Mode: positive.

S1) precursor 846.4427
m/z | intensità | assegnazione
119.0852 | 100 | C9H11+
415.2107 | 67 | C24H31O6+
135.0796 | 35 | C9H11O+
281.1360 | 32 | C15H21O5+
416.2113 | 18 | 
437.1899 | 15 | C33H25O+
120.0891 | 13 | 
129.0616 | 9 | 
107.0835 | 7 | 
415.1613 | 6 | C19H27O10+
282.1417 | 5 | 
417.2166 | 5 | 
136.0850 | 4 | 
Best ion formula, uncertain: C48H64NO12+. Another ion of the same compound would help confirm this. Retention 6.0 min.

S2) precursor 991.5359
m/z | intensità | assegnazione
496.2718 | 100 | 
498.2871 | 72 | 
497.2769 | 38 | 
478.2612 | 29 | 
480.2814 | 25 | 
126.0206 | 19 | C2H8NO3S+
499.2906 | 16 | 
462.2658 | 15 | 
460.2484 | 7 | 
335.2314 | 6 | C19H31N2O3+
337.2409 | 6 | 
479.2699 | 6 | 
496.2051 | 5 | 
468.2808 | 5 | 
496.5041 | 5 | 
450.2645 | 4 | 
129.1042 | 4 | 
Best ion formula, uncertain: C52H83N2O12S2+. Another ion of the same compound would help confirm this. Retention 4.4 min.

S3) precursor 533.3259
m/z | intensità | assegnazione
126.0208 | 100 | C2H8NO3S+
337.2524 | 47 | 
518.2244 | 47 | 
462.2674 | 34 | C26H40NO4S+ (loss of H9NO3)
355.2589 | 34 | C19H35N2O4+
159.1151 | 27 | C12H15+
208.0633 | 26 | C7H14NO4S+
161.1319 | 24 | C12H17+
480.2827 | 23 | C26H42NO5S+ (loss of 2 H2O + NH3)
189.1267 | 20 | C13H17O+
241.1576 | 16 | C17H21O+
500.2110 | 15 | 
199.1485 | 15 | C15H19+
519.2275 | 15 | 
200.1471 | 14 | C11H22NS+
213.1681 | 12 | C13H25S+
302.1413 | 11 | C14H24NO4S+
319.2452 | 11 | 
Likely formula C26H45NO7S ([M+NH4]+, ion C26H49N2O7S+). Likely class: Steroids and steroid derivatives. Retention 4.2 min.
Possible structures for C26H45NO7S [M+NH4]+ (probability): 30% taurohyocholic acid, CC(CCC(=O)NCCS(=O)(=O)O)C1CCC2C3C(O)C(O)C4CC(O)CCC4(C)C3CCC12C; 15% CC(CCC(=O)NCCS(=O)(=O)O)C1CCC2C3(O)CCC4CC(O)CCC4(C)C3CC(O)C12C; 3% CC(CCC(=O)NCCS(=O)(=O)O)C1CCC2C3C(O)CC4CC(O)CCC4(C)C3(O)CCC12C; 52% something else

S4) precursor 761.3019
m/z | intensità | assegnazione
299.1393 | 100 | C17H19N2O3+
475.1655 | 39 | 
300.1418 | 17 | 
476.1817 | 8 | 
[M+H]+ of C39H44N4O12; a weak lead is Bilirubin glucuronide, C=CC1=C(C)C(=Cc2[nH]c(Cc3[nH]c(C=C4NC(=O)C(C)=C4C=C)c(C)c3CCC(=O)O)c(CCC(=O)OC3OC(C(=O)O)C(O)C(O)C3O)c2C)NC1=O or something close to it. Likely class: Tetrapyrroles and derivatives. Retention 5.7 min.
Possible structures for C39H44N4O12 [M+H]+ (probability): 23% Bilirubin glucuronide, C=CC1=C(C)C(=Cc2[nH]c(Cc3[nH]c(C=C4NC(=O)C(C)=C4C=C)c(C)c3CCC(=O)O)c(CCC(=O)OC3OC(C(=O)O)C(O)C(O)C3O)c2C)NC1=O; 21% mono(glucosyluronic acid)bilirubin, C=CC1=C(C)C(=Cc2[nH]c(Cc3[nH]c(C=C4NC(=O)C(C)=C4C=C)c(C)c3CCC(=O)OC3OC(C(=O)O)C(O)C(O)C3O)c(CCC(=O)O)c2C)NC1=O; 3% C=CC1=C(C)C(=Cc2[nH]c(Cc3[nH]c(C=C4NC(=O)C(C)=C4C=C)c(C)c3CCC(=O)O)c(CCC(=O)OC3C(O)C(O)OC(C(=O)O)C3O)c2C)NC1=O; 3% C=CC1=C(C)C(=Cc2[nH]c(Cc3[nH]c(C=C4NC(=O)C(C)=C4C=C)c(C)c3CCC(=O)O)c(CCC(=O)OC3C(O)OC(C(=O)O)C(O)C3O)c2C)NC1=O; 50% something else

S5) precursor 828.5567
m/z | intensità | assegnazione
184.0744 | 100 | 
146.9838 | 21 | C4H4O4P+
645.4938 | 16 | 
828.5530 | 11 | C46H80NNaO8P+ precursor
769.4806 | 8 | C43H71NaO8P+ (loss of C3H9N)
646.4711 | 6 | 
647.4875 | 5 | 
646.5140 | 5 | 
147.9891 | 5 | 
104.1088 | 5 | C5H14NO+
Best ion formula, uncertain: C46H80NNaO8P+. Likely class: Glycerophospholipids. A better scan would help confirm this. Retention 7.6 min.

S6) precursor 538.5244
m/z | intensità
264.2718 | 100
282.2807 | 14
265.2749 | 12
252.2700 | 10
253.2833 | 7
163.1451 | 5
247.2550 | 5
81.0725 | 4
The ion is C34H68NO3+. A better scan would help confirm this. Much of the strong signal is not assigned to this ion. Retention 11.9 min.

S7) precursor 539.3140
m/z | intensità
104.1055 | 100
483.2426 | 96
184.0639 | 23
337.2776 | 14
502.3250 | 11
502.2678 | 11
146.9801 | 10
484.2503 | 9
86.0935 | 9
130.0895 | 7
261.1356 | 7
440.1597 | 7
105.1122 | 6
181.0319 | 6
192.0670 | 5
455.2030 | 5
Small ions: 105.1122 C3H13N4+, 104.1055 C5H14NO+. Retention 6.5 min.

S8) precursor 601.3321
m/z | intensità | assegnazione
313.1556 | 100 | 
341.3067 | 52 | C21H41O3+
314.1599 | 44 | 
184.0746 | 18 | 
155.0092 | 16 | C3H8O5P+
299.1411 | 12 | 
342.3148 | 9 | 
95.0883 | 7 | 
271.1433 | 7 | C14H24O3P+
109.1047 | 6 | 
194.0411 | 6 | 
173.0257 | 6 | 
285.1499 | 6 | C18H21O3+
477.1946 | 6 | 
165.1677 | 5 | 
315.1601 | 5 | 
429.3192 | 5 | C24H45O6+
125.1275 | 5 | 
Probably LPI 18:0, C27H53O12P, as [M+H]+. Retention 7.2 min.

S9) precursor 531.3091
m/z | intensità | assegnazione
126.0214 | 100 | C2H8NO3S+
335.2348 | 59 | 
353.2477 | 32 | 
478.2629 | 28 | C26H40NO5S+ (loss of 2 H2O + NH3)
496.2693 | 25 | C26H42NO6S+ (loss of H2O + NH3)
337.2515 | 18 | 
354.2523 | 17 | 
460.2565 | 16 | C26H38NO4S+ (loss of H9NO3)
173.1329 | 15 | C13H17+
208.0594 | 15 | C10H10NO4+
307.2362 | 14 | C18H31N2O2+
325.2526 | 13 | 
371.2492 | 13 | C23H35N2S+
497.2698 | 13 | C25H41N2O6S+ (loss of CH6O)
227.1430 | 12 | C16H19O+
355.2567 | 11 | C19H35N2O4+
157.1024 | 9 | C12H13+
516.2054 | 8 | 
Best ion formula, uncertain: C26H47N2O7S+. Likely class: Steroids and steroid derivatives. Retention 4.4 min.
Possible structures for C26H43NO7S [M+NH4]+ (probability): 10% 7-oxo-taurodeoxycholate, CC(CCC(=O)NCCS(=O)(=O)O)C1CCC2C3C(=O)CC4CC(O)CCC4(C)C3CC(O)C12C; 90% something else

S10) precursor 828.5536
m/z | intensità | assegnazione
184.0735 | 100 | 
146.9808 | 20 | C2H5NaO4P+
828.5502 | 16 | C46H80NNaO8P+ precursor
769.4706 | 12 | C43H71NaO8P+ (loss of C3H9N)
645.4897 | 10 | 
646.4995 | 6 | 
771.4919 | 6 | C43H73NaO8P+ (loss of C3H7N)
86.0981 | 4 | C5H12N+
Best ion formula, uncertain: C46H80NNaO8P+. Likely class: Glycerophospholipids. Retention 8.0 min.

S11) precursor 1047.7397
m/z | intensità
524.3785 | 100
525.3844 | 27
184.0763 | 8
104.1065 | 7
The ion is C52H109N2O14P2+. Much of the strong signal is not assigned to this ion. Retention 7.4 min.

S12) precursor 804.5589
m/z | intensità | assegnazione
184.0737 | 100 | 
621.4877 | 28 | 
146.9839 | 27 | C4H4O4P+
622.4993 | 15 | 
625.5185 | 11 | 
804.5518 | 10 | C46H79NO8P+ precursor
745.4752 | 9 | C43H70O8P+ (loss of C3H9N)
623.5049 | 8 | 
747.5084 | 7 | 
746.5074 | 6 | C43H73NO7P+ (loss of C3H6O)
193.1240 | 6 | C12H17O2+
119.0864 | 5 | C9H11+
601.5247 | 5 | 
603.5182 | 5 | 
622.4541 | 5 | C36H65NO5P+
184.0365 | 5 | C4H11NO5P+
188.1136 | 5 | 
489.2538 | 4 | 
Probably PC 38:7, C46H78NO8P, as [M+H]+. Retention 11.4 min.

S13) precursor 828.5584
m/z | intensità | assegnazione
184.0746 | 100 | 
146.9811 | 22 | C2H5NaO4P+
646.4921 | 12 | 
645.4939 | 9 | 
828.5461 | 8 | C46H80NNaO8P+ precursor
478.3362 | 8 | 
769.5028 | 8 | 
184.0459 | 7 | 
647.5045 | 7 | 
467.2551 | 6 | 
98.9845 | 6 | 
550.3544 | 6 | 
623.5597 | 5 | 
582.1642 | 5 | 
627.5178 | 5 | 
Best ion formula, uncertain: C46H80NNaO8P+. Likely class: Glycerophospholipids. Retention 7.5 min.

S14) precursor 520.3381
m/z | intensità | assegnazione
184.0737 | 100 | 
104.1067 | 27 | C5H14NO+
185.0755 | 15 | 
125.0011 | 11 | C2H6O4P+
313.2761 | 8 | C19H37O3+
146.9774 | 6 | 
520.3359 | 5 | C26H51NO7P+ precursor
Likely formula C26H50NO7P ([M+H]+, ion C26H51NO7P+). Likely class: Glycerophospholipids. Retention 6.6 min.

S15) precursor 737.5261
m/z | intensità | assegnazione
263.2375 | 100 | C18H31O+
411.2086 | 61 | 
378.2702 | 40 | 
184.0753 | 38 | 
337.2746 | 35 | 
245.2261 | 31 | C18H29+
409.2002 | 29 | 
379.2720 | 29 | 
413.1980 | 27 | 
264.2418 | 22 | 
377.2673 | 20 | 
412.2070 | 19 | 
383.2435 | 17 | 
380.2768 | 12 | 
313.0953 | 10 | 
384.2472 | 9 | 
414.2000 | 8 | 
338.2768 | 8 | 
Tentatively the lipid SM 36:6;O3 (C41H73N2O7P, [M+H]+). A better scan would help confirm this. Retention 7.8 min.

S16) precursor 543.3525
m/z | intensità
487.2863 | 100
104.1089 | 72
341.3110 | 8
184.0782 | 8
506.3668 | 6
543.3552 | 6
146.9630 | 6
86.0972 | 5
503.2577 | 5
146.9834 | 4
Losses from the precursor: C4H8 to 487.2863. Small ions: 104.1089 C5H14NO+, 86.0972 C5H12N+. Retention 7.4 min.

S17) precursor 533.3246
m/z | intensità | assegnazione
126.0207 | 100 | C2H8NO3S+
355.2638 | 47 | 
337.2565 | 44 | 
518.2285 | 40 | 
462.2711 | 37 | C26H40NO4S+ (loss of H9NO3)
159.1154 | 26 | C12H15+
480.2822 | 25 | C26H42NO5S+ (loss of 2 H2O + NH3)
185.1352 | 21 | C11H21S+
213.1567 | 21 | 
338.2542 | 19 | 
319.2381 | 18 | 
199.1534 | 18 | C12H23S+
105.0689 | 16 | C8H9+
149.1278 | 16 | C6H17N2O2+
161.1360 | 15 | C9H21S+
133.1010 | 14 | C10H13+
201.1276 | 14 | C14H17O+
227.1408 | 13 | 
Likely formula C26H45NO7S ([M+NH4]+, ion C26H49N2O7S+). Likely class: Steroids and steroid derivatives. Retention 4.2 min.
Possible structures for C26H45NO7S [M+NH4]+ (probability): 27% taurohyocholic acid, CC(CCC(=O)NCCS(=O)(=O)O)C1CCC2C3C(O)C(O)C4CC(O)CCC4(C)C3CCC12C; 5% CC(CCC(=O)NCCS(=O)(=O)O)C1CCC2C3(O)CCC4CC(O)CCC4(C)C3CC(O)C12C; 4% CC(CCC(=O)NCCS(=O)(=O)O)C1CCC2(O)C3C(O)CC4CC(O)CCC4(C)C3CCC12C; 64% something else

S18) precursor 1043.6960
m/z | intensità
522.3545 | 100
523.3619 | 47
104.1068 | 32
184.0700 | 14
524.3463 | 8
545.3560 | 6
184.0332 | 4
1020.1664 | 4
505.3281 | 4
The ion is C52H105N2O14P2+. Much of the strong signal is not assigned to this ion. Retention 6.9 min.

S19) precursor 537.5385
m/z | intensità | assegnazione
282.2806 | 100 | C18H36NO+
283.2833 | 16 | 
281.2947 | 10 | C18H37N2+
299.3040 | 5 | C18H39N2O+
[M+H]+ of C34H68N2O2; a weak lead is N-[2-(hexadecanoylamino)ethyl]hexadecanamide, CCCCCCCCCCCCCCCC(=O)NCCNC(=O)CCCCCCCCCCCCCCC or something close to it. Likely class: Fatty Acyls. Retention 10.2 min.
Possible structures for C34H68N2O2 [M+H]+ (probability): 67% N-[2-(hexadecanoylamino)ethyl]hexadecanamide, CCCCCCCCCCCCCCCC(=O)NCCNC(=O)CCCCCCCCCCCCCCC; 33% something else

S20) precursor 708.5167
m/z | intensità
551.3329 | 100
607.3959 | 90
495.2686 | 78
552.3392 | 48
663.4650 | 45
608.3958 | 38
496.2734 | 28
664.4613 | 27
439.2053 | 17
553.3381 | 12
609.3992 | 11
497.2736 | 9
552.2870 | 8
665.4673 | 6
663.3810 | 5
Losses from the precursor: C2H7N to 663.4650. Candidate ion formulas, none certain: C44H70NO6+ 0.08. Retention 11.7 min.

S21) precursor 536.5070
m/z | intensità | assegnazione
262.2543 | 100 | C18H32N+
263.2563 | 23 | 
250.2546 | 21 | C17H32N+
280.2635 | 20 | C18H34NO+
264.2668 | 12 | C18H34N+
282.2827 | 8 | 
283.2820 | 7 | 
281.2974 | 4 | 
82.0671 | 4 | 
Best ion formula, uncertain: C34H66NO3+. Another ion of the same compound would help confirm this. Retention 11.0 min.

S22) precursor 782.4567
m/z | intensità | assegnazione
480.2798 | 100 | 
538.2798 | 37 | C28H44NO7S+
481.2837 | 29 | 
498.2942 | 22 | 
516.2957 | 18 | 
462.2652 | 16 | 
533.3166 | 15 | 
499.2919 | 11 | 
482.2837 | 10 | 
126.0199 | 10 | C5H4NO3+
539.2868 | 10 | 
517.2975 | 9 | 
532.2924 | 8 | 
478.2603 | 6 | 
496.2664 | 6 | 
463.2731 | 6 | 
500.2842 | 6 | 
337.2434 | 6 | 
Best ion formula, uncertain: C41H68NO11S+. A better scan would help confirm this. Retention 4.3 min.
Possible structures for C41H67NO11S [M+H]+ (probability): 9% CC(CCC(=O)NCCS(=O)(=O)O)C1CCC2C3C(OC4OC5OC6(C)CCC7C(C)CCC(C4C)C57OO6)CC4CC(O)CCC4(C)C3CC(O)C12C; 9% CC(CCC(=O)NCCS(=O)(=O)O)C1CCC2C3C(O)CC4CC(OC5OC6OC7(C)CCC8C(C)CCC(C5C)C68OO7)CCC4(C)C3CC(O)C12C; 7% CC(CCC(=O)NCCS(=O)(=O)O)C1CCC2C3C(O)C(O)C4CC(OC5OC6OC7(C)CCC8C(C)CCC(C5C)C68OO7)CCC4(C)C3CCC12C; 75% something else

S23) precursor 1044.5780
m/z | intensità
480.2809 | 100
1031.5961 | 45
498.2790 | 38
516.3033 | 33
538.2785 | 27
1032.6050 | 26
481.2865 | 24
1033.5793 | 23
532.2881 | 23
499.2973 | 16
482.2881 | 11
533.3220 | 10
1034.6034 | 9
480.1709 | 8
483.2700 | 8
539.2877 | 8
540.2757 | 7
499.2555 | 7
Best ion formula, uncertain: C52H90N3O14S2+. Another ion of the same compound would help confirm this. Retention 4.3 min.

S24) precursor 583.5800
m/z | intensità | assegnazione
264.2684 | 100 | C18H34N+
265.2746 | 24 | 
282.2803 | 22 | C18H36NO+
252.2744 | 8 | 
520.5135 | 7 | C34H66NO2+ (loss of C2H9NO)
239.2378 | 4 | C16H31O+
Tentatively the lipid Cer 36:1;O2 (C36H71NO3, [M+NH4]+). Retention 12.0 min.

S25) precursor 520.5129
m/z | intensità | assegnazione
264.2683 | 100 | C18H34N+
265.2752 | 36 | 
282.2889 | 17 | 
252.2718 | 15 | 
266.2754 | 6 | 
253.2683 | 5 | 
Tentatively the lipid Cer 34:1;O2 (C34H67NO3, [M+H-H2O]+). Retention 12.0 min.

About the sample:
Sample origin: Mus musculus
Mass spectrometer: maXis
This injection: extract: methanol-water (7:3); background: antibiotic treated (ampicillin, vancomycin, neomycin, metronidazole); treatment: gavage of Tyrosocholic acid; health: healthy; method: C18 reverse phase, ESI positive, maXis Impact HD; material: gall bladder
Title: Antibiotic Mice All Tissue
MassIVE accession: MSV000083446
